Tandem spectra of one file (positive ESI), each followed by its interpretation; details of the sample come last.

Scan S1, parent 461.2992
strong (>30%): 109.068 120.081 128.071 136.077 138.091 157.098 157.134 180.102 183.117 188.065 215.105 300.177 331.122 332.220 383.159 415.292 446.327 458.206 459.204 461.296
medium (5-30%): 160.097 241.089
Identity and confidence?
Best ion formula, uncertain: C26H41N2O5+. A better scan would help confirm this. (p = 0.75). Eluted at 245 s.
Assigned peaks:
- m/z 120.081 C8H10N+
- m/z 128.071 C6H10NO2+
- m/z 138.091 C8H12NO+
- m/z 157.098 C7H13N2O2+
- m/z 157.134 C8H17N2O+
- m/z 160.097 C7H14NO3+
- m/z 183.117 C14H15+
- m/z 215.105 C14H15O2+
- m/z 300.177 C15H26NO5+
- m/z 332.220 C20H30NO3+
- m/z 415.292 C25H39N2O3+ loss of CH2O2
- m/z 461.296 precursor

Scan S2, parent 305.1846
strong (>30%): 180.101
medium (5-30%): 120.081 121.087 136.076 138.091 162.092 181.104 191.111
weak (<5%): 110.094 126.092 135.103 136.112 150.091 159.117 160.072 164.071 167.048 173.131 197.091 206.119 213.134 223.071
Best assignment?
Ion C17H25N2O3+, likely [M+H]+ of C17H24N2O3; structure open. A better scan would help confirm this. (p = 0.71). Eluted at 245 s.
Assigned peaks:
- m/z 120.081 C8H10N+
- m/z 126.092 C7H12NO+
- m/z 136.076 C8H10NO+
- m/z 138.091 C8H12NO+
- m/z 162.092 C10H12NO+
- m/z 164.071 C9H10NO2+

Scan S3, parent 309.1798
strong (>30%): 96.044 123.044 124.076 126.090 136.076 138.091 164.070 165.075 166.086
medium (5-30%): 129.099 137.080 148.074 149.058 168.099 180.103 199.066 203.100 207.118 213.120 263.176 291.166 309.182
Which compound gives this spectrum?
Best ion formula, uncertain: C16H25N2O4+. (p = 0.65). Eluted at 250 s.
Assigned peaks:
- m/z 96.044 C5H6NO+
- m/z 123.044 C7H7O2+
- m/z 124.076 C7H10NO+
- m/z 126.090 C7H12NO+
- m/z 136.076 C8H10NO+
- m/z 138.091 C8H12NO+
- m/z 148.074 C9H10NO+
- m/z 149.058 C9H9O2+
- m/z 164.070 C9H10NO2+
- m/z 166.086 C9H12NO2+
- m/z 203.100 C8H15N2O4+
- m/z 213.120 C10H17N2O3+ loss of C6H8O
- m/z 263.176 C15H23N2O2+ loss of CH2O2
- m/z 291.166 C16H23N2O3+ loss of H2O
- m/z 309.182 precursor

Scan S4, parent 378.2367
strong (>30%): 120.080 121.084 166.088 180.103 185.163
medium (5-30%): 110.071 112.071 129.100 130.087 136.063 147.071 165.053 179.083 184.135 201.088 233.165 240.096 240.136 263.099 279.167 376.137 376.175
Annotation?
Ion C20H32N3O4+, likely [M+H]+ of C20H31N3O4; structure open. A better scan would help confirm this. (p = 0.88). Eluted at 250 s.
Assigned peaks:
- m/z 110.071 C5H8N3+
- m/z 120.080 C8H10N+
- m/z 129.100 C6H13N2O+
- m/z 130.087 C6H12NO2+
- m/z 165.053 C9H9O3+
- m/z 179.083 C14H11+
- m/z 185.163 C10H21N2O+
- m/z 233.165 C14H21N2O+
- m/z 240.096 C10H14N3O4+
- m/z 240.136 C11H18N3O3+
- m/z 263.099 C13H15N2O4+
- m/z 279.167 C15H23N2O3+ loss of C5H9NO
Chance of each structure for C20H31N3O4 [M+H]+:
- Val-Phe-Ile, CCC(C)C(NC(=O)C(Cc1ccccc1)NC(=O)C(N)C(C)C)C(=O)O (7%)
- Phe-Val-Ile, CCC(C)C(NC(=O)C(NC(=O)C(N)Cc1ccccc1)C(C)C)C(=O)O (3%)
- Val-Phe-Leu, CC(C)CC(NC(=O)C(Cc1ccccc1)NC(=O)C(N)C(C)C)C(=O)O (3%)
- not listed (87%)

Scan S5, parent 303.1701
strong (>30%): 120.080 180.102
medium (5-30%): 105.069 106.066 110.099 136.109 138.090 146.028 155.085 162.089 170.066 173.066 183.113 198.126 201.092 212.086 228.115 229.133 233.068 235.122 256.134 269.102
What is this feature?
Best ion formula, uncertain: C17H23N2O3+. A better scan would help confirm this. (p = 0.76). Eluted at 253 s.
Assigned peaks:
- m/z 105.069 C8H9+
- m/z 106.066 C7H8N+
- m/z 120.080 C8H10N+
- m/z 138.090 C8H12NO+
- m/z 155.085 C12H11+
- m/z 162.089 C10H12NO+
- m/z 183.113 C9H15N2O2+
- m/z 198.126 C14H16N+
- m/z 201.092 C13H13O2+
- m/z 229.133 C14H17N2O+ loss of C3H6O2
- m/z 235.122 C16H15N2+ loss of CH8O3
- m/z 256.134 C16H18NO2+ loss of CH5NO

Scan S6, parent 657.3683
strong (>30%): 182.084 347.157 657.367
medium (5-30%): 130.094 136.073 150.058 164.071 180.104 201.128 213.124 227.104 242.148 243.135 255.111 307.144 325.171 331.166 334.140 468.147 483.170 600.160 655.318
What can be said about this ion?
The ion is C28H58NaO15+. Another ion of the same compound would help confirm this. Eluted at 253 s.

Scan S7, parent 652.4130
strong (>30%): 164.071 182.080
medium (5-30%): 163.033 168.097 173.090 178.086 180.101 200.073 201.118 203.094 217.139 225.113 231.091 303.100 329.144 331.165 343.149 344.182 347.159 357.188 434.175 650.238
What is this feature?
Best ion formula, uncertain: C28H62NO15+. A better scan would help confirm this. (p = 0.88). Eluted at 253 s.
Assigned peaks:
- m/z 164.071 C9H10NO2+
- m/z 178.086 C10H12NO2+
- m/z 182.080 C9H12NO3+
- m/z 329.144 C12H25O10+
- m/z 331.165 C23H23O2+
- m/z 344.182 C20H26NO4+
- m/z 347.159 C23H23O3+
- m/z 357.188 C18H29O7+

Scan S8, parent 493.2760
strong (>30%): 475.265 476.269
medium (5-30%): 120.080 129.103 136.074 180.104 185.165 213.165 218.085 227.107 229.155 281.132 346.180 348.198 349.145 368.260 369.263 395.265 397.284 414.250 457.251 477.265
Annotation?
Ranked ion formulas (unconfirmed): C22H41N2O10+ (score 0.37, explains 88%). Precursor loses H2O to 475.265. Eluted at 255 s.

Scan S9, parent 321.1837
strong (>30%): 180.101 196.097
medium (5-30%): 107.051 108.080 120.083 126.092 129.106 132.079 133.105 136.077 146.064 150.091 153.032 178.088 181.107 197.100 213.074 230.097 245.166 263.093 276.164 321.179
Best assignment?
Ranked ion formulas (unconfirmed): C14H29N2O4S+ (score 0.55, explains 76%). The first would be C14H28N2O4S as [M+H]+. Under C14H29N2O4S+: fragment formulas: 276.164 C13H26NO3S+, 245.166 C12H25N2OS+, 196.097 C7H18NO3S+, 178.088 C7H16NO2S+, 150.091 C9H12NO+, 146.064 C6H12NOS+, 136.077 C5H14NOS+, 133.105 C7H17S+, 132.079 C9H10N+, 126.092 C7H12NO+, 120.083 C5H14NS+, 108.080 C7H10N+, 107.051 C4H11OS+. Eluted at 258 s.

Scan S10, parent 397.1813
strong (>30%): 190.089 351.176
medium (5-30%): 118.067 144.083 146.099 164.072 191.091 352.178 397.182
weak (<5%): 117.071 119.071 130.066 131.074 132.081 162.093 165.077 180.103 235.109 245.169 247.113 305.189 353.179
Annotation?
Ranked ion formulas (unconfirmed): C19H29N2O5S+ (score 0.09, explains 100%). Precursor loses CH2O2 to 351.176. Eluted at 259 s.

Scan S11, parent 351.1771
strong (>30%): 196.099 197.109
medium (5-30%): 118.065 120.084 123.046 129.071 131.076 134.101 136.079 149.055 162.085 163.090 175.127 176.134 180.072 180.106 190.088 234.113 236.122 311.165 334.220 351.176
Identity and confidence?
Ranked ion formulas (unconfirmed): C15H31N2O3S2+ (score 0.12, explains 83%). Eluted at 261 s.

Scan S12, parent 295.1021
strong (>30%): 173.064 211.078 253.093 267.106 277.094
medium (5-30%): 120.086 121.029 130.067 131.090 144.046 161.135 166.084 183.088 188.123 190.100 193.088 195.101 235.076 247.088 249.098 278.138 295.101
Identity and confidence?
Precursor loses CO to 267.106, C2H2O to 253.093, CH2O2 to 249.098. Eluted at 262 s.

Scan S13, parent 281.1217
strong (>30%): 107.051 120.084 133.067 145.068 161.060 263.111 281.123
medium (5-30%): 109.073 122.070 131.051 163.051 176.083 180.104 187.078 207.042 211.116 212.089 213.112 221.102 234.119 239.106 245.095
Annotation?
Precursor loses H2O to 263.111, C2H4O2 to 221.102. Eluted at 268 s.

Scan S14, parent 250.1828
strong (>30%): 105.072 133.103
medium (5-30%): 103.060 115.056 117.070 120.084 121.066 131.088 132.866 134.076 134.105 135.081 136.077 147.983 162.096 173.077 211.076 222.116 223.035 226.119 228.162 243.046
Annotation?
Best ion formula, uncertain: C15H24NO2+. A better scan would help confirm this. Some main peaks are unassigned, so the spectrum may be mixed. Eluted at 271 s.

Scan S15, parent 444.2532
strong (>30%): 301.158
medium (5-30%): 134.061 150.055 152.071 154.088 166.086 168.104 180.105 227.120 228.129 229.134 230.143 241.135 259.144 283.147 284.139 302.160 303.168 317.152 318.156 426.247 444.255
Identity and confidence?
Best ion formula, uncertain: C24H34N3O5+. A better scan would help confirm this. (p = 0.68). Eluted at 277 s.
Assigned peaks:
- m/z 134.061 C8H8NO+
- m/z 150.055 C8H8NO2+
- m/z 152.071 C8H10NO2+
- m/z 166.086 C9H12NO2+
- m/z 229.134 C14H17N2O+
- m/z 241.135 C15H17N2O+
- m/z 259.144 C15H19N2O2+
- m/z 283.147 C22H19+
- m/z 301.158 C22H21O+
- m/z 303.168 C17H23N2O3+
- m/z 317.152 C22H21O2+

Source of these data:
The study covers: Homo sapiens, Rattus norvegicus
Acquired on: maXis
Preparation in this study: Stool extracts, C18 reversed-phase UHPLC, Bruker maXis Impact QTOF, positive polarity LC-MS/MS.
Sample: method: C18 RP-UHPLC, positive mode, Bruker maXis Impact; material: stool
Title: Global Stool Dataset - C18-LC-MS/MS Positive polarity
